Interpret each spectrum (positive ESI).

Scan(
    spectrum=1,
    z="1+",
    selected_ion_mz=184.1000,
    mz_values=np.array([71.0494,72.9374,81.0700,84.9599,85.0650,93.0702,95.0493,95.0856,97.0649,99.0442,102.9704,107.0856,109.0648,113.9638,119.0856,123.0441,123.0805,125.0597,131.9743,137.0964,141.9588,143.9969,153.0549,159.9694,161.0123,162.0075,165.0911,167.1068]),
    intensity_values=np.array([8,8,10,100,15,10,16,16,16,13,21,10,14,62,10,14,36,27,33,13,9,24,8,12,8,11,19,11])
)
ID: Small ions: 107.0856 C8H11+. tR 1.2 min.

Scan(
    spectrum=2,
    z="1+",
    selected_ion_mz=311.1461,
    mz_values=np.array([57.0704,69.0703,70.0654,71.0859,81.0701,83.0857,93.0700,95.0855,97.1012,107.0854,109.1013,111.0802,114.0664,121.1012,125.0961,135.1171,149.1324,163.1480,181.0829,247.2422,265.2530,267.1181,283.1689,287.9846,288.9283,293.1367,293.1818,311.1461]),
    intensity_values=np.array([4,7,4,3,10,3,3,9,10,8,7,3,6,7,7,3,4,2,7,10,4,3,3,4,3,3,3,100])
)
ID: Losses from the precursor: H2O to 293.1367. Small ions: 149.1324 C11H17+, 135.1171 C10H15+, 109.1013 C8H13+, 107.0854 C8H11+, 97.1012 C7H13+, 95.0855 C7H11+, 93.0700 C7H9+, 83.0857 C6H11+, 81.0701 C6H9+, 71.0859 C5H11+, 70.0654 C4H8N+, 69.0703 C5H9+, 57.0704 C4H9+. Often a marker: 70.0654 (proline immonium); isomers are possible. tR 1.4 min.

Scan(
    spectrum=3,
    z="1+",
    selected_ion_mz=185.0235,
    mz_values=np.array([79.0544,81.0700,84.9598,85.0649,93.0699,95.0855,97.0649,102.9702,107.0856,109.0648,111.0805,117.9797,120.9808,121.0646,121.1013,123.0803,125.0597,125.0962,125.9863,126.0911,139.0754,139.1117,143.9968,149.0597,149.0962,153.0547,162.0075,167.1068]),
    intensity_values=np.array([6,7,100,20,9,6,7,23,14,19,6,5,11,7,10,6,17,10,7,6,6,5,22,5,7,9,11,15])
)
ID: Probably not a sample metabolite as such: calcium adduct ion, CaC6H8N3Na+. Estimated probability 0.73. tR 1.2 min.

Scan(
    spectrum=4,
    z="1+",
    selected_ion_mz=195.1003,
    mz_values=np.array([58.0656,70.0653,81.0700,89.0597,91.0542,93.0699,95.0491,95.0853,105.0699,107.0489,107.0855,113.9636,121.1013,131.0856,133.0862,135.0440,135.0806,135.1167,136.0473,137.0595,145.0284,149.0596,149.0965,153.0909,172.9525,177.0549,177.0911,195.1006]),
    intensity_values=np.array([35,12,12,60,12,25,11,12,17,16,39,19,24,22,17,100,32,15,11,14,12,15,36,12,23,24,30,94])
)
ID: Losses from the precursor: H2O to 177.0911, C2H6O to 149.0596, C2H4O2 to 135.0806, CH2O2 + H2O to 131.0856. Small ions: 149.0965 C10H13O+, 135.1167 C10H15+, 131.0856 C10H11+, 107.0855 C8H11+, 105.0699 C8H9+, 95.0853 C7H11+, 93.0699 C7H9+, 91.0542 C7H7+, 89.0597 C4H9O2+, 81.0700 C6H9+, 70.0653 C4H8N+, 58.0656 C3H8N+. Often a marker: 89.0597 (polyethylene glycol unit); isomers are possible. tR 1.3 min.

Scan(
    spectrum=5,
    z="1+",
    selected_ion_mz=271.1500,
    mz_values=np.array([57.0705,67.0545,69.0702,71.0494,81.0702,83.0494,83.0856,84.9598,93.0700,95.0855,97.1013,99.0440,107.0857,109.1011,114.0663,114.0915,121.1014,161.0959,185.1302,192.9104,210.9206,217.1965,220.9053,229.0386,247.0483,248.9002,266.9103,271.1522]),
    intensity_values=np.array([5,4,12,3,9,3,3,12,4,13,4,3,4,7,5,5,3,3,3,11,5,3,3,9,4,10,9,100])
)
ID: Tentative composition C12H24NaO5+. This scan alone may not settle the call. tR 1.2 min.

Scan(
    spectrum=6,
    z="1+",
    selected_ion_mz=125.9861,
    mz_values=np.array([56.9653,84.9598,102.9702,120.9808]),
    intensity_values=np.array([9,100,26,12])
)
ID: Probably not a sample metabolite as such: calcium adduct ion, CaC3H4NO2+. Estimated probability 0.65. tR 1.2 min.

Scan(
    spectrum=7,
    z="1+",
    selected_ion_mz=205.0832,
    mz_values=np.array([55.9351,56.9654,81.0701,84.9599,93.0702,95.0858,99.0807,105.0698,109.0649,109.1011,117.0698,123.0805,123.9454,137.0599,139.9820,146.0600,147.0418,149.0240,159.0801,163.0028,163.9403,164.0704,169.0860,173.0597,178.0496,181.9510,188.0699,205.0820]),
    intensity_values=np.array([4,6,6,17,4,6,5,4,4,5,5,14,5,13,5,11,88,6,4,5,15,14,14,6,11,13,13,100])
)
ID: Tentative composition C10H14NaO3+. Estimated probability 0.78. tR 1.3 min.
Annotated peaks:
81.0701 C6H9+
93.0702 C7H9+
95.0858 C7H11+
99.0807 C6H11O+
105.0698 C8H9+
109.0649 C7H9O+ (C3H5NaO2 lost)
109.1011 C8H13+ (C2HNaO3 lost)
117.0698 C9H9+ (CH5NaO3 lost)
123.0805 C8H11O+ (C2H3NaO2 lost)
137.0599 C8H9O2+ (C2H5NaO lost)
147.0418 C7H8NaO2+ (C3H6O lost)
169.0860 C9H13O3+ (CHNa lost)
205.0820 precursor

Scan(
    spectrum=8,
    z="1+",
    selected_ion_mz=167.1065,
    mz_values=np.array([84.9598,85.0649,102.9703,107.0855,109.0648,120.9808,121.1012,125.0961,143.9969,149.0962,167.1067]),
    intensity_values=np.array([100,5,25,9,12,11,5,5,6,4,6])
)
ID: Ion C10H15O2+, likely [M+H]+ of C10H14O2; structure open. Some main peaks are unassigned, so the spectrum may be mixed. tR 1.4 min.

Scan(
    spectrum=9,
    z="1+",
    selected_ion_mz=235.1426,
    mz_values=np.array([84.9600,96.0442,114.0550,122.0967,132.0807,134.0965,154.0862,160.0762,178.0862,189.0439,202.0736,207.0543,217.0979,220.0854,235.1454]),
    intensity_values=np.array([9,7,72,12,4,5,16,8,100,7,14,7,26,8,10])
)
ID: Tentative composition C13H19N2O2+. Estimated probability 0.77. tR 1.3 min.
Annotated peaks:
96.0442 C5H6NO+
114.0550 C5H8NO2+
122.0967 C8H12N+
132.0807 C9H10N+
134.0965 C9H12N+
154.0862 C8H12NO2+ (C5H7N lost)
160.0762 C10H10NO+ (C3H9NO lost)
178.0862 C10H12NO2+ (C3H7N lost)
235.1454 precursor

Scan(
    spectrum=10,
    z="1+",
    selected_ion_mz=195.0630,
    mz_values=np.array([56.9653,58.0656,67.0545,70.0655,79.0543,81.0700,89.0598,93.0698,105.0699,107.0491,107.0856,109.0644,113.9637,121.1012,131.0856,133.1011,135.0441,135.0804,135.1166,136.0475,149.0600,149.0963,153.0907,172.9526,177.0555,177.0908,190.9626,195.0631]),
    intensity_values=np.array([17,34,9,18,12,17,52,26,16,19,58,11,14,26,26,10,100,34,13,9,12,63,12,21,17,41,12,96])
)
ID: Small ions: 93.0698 C7H9+, 89.0598 C4H9O2+, 81.0700 C6H9+, 79.0543 C6H7+, 67.0545 C5H7+, 58.0656 C3H8N+. Often a marker: 89.0598 (polyethylene glycol unit); isomers are possible. tR 1.4 min.

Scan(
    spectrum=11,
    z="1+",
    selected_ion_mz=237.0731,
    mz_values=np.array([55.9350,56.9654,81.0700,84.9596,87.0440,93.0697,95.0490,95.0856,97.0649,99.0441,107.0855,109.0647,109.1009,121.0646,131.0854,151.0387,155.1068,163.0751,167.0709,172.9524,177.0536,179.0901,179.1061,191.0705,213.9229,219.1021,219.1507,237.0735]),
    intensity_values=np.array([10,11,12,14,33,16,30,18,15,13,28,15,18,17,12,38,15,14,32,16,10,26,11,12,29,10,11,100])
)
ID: Tentative composition C10H14NaO5+. Estimated probability 0.57. tR 1.3 min.
Annotated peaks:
81.0700 C6H9+
87.0440 C4H7O2+
93.0697 C7H9+
95.0490 C6H7O+
95.0856 C7H11+
97.0649 C6H9O+
99.0441 C5H7O2+
107.0855 C8H11+
109.0647 C7H9O+
109.1009 C8H13+
121.0646 C8H9O+
151.0387 C8H7O3+ (C2H7NaO2 lost)
163.0751 C10H11O2+ (H3NaO3 lost)
167.0709 C9H11O3+ (CH3NaO2 lost)
177.0536 C10H9O3+ (H5NaO2 lost)
237.0735 precursor

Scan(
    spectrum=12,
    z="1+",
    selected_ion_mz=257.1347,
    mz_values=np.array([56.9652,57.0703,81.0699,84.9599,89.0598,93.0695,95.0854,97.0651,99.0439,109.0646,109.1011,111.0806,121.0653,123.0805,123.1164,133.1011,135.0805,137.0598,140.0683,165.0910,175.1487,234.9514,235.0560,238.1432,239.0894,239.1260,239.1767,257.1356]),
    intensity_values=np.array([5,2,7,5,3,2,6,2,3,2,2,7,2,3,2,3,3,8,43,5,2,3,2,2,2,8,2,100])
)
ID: Small ions: 95.0854 C7H11+, 89.0598 C4H9O2+, 81.0699 C6H9+, 57.0703 C4H9+. tR 1.4 min.

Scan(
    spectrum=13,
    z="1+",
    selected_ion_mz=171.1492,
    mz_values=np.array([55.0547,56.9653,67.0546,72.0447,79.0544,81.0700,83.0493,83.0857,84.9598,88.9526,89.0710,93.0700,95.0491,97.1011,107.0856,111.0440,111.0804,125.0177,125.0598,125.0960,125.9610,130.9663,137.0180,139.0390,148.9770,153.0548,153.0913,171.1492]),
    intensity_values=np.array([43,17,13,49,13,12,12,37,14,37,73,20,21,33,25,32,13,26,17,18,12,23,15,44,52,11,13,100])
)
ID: Ion C9H19N2O+, likely [M+H]+ of C9H18N2O; structure open. tR 1.3 min.

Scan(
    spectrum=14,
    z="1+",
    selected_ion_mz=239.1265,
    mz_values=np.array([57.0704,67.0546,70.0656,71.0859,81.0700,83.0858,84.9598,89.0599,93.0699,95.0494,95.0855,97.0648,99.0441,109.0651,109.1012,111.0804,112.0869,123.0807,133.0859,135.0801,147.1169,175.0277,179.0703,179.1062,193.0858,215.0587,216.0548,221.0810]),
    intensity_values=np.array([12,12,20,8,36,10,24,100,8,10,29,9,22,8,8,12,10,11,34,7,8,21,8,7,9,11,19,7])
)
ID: Small ions: 147.1169 C11H15+, 109.1012 C8H13+, 109.0651 C7H9O+, 95.0855 C7H11+, 95.0494 C6H7O+, 93.0699 C7H9+, 89.0599 C4H9O2+, 83.0858 C6H11+, 81.0700 C6H9+, 71.0859 C5H11+, 70.0656 C4H8N+, 67.0546 C5H7+, 57.0704 C4H9+. Often a marker: 89.0599 (polyethylene glycol unit), 70.0656 (proline immonium); isomers are possible. tR 1.2 min.

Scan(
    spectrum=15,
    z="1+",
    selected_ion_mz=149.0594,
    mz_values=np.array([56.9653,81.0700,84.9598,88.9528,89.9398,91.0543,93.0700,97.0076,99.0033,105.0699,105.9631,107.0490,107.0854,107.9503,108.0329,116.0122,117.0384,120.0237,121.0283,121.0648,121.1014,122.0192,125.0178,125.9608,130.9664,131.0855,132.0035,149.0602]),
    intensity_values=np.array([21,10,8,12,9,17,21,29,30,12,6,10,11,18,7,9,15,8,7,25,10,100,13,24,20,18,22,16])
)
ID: Tentative composition C9H9O2+. This scan alone may not settle the call. Some main peaks are unassigned, so the spectrum may be mixed. tR 1.2 min.

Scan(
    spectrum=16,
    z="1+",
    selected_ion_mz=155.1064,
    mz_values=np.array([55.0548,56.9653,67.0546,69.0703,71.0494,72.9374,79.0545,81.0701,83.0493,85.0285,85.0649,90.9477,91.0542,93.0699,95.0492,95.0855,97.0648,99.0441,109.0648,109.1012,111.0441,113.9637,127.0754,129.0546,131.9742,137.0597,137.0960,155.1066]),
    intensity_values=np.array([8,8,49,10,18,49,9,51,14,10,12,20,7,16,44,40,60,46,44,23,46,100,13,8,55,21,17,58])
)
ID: Ion C9H15O2+, likely [M+H]+ of C9H14O2; structure open. Estimated probability 0.90. tR 1.4 min.
Annotated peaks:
55.0548 C4H7+
67.0546 C5H7+ (C4H8O2 lost)
69.0703 C5H9+ (C4H6O2 lost)
71.0494 C4H7O+ (C5H8O lost)
79.0545 C6H7+ (C3H8O2 lost)
81.0701 C6H9+ (C3H6O2 lost)
83.0493 C5H7O+ (C4H8O lost)
85.0285 C4H5O2+ (C5H10 lost)
85.0649 C5H9O+ (C4H6O lost)
91.0542 C7H7+ (C2H8O2 lost)
93.0699 C7H9+ (C2H6O2 lost)
95.0492 C6H7O+ (C3H8O lost)
95.0855 C7H11+ (C2H4O2 lost)
97.0648 C6H9O+ (C3H6O lost)
99.0441 C5H7O2+ (C4H8 lost)
109.0648 C7H9O+ (C2H6O lost)
109.1012 C8H13+ (CH2O2 lost)
111.0441 C6H7O2+ (C3H8 lost)
127.0754 C7H11O2+ (C2H4 lost)
137.0960 C9H13O+ (H2O lost)
155.1066 precursor

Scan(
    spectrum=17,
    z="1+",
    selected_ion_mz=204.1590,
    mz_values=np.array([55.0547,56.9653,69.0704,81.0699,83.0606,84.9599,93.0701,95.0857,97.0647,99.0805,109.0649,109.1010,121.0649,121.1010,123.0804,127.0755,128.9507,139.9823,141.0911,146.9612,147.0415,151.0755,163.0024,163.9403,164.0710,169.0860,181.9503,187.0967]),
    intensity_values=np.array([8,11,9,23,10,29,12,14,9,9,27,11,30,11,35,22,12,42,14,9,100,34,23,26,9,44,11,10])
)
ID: Ion C10H22NO3+, likely [M+NH4]+ of C10H18O3; structure open. Some main peaks are unassigned, so the spectrum may be mixed. tR 1.3 min.

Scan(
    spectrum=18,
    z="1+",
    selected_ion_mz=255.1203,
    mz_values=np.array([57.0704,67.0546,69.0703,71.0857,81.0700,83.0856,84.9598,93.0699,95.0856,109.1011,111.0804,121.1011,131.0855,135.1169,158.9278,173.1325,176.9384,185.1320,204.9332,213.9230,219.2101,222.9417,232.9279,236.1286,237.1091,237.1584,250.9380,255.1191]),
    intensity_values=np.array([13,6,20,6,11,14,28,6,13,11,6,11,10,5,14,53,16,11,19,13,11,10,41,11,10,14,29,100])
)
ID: Tentative composition C11H20NaO5+. This scan alone may not settle the call. Some main peaks are unassigned, so the spectrum may be mixed. tR 1.2 min.

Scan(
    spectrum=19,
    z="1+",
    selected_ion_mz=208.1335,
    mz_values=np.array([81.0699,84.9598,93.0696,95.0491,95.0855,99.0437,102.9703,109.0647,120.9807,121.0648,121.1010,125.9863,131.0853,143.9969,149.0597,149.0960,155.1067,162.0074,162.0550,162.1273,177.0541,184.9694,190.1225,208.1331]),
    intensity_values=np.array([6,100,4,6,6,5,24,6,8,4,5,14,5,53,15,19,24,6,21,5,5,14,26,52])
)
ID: Tentative composition C12H18NO2+. Some main peaks are unassigned, so the spectrum may be mixed. tR 1.4 min.

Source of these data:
Species: Homo sapiens
MS platform: Q Exactive
Study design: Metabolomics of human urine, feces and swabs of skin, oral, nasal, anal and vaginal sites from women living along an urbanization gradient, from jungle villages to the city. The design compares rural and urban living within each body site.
Extract: ethanol-water (9:1)
Method: C18 positive ESI, Q Exactive
Material: anal region
Clinical group: healthy
Study: Amerindians UrbanizationGradient
Keywords: feces, urine, skin, urban
Repository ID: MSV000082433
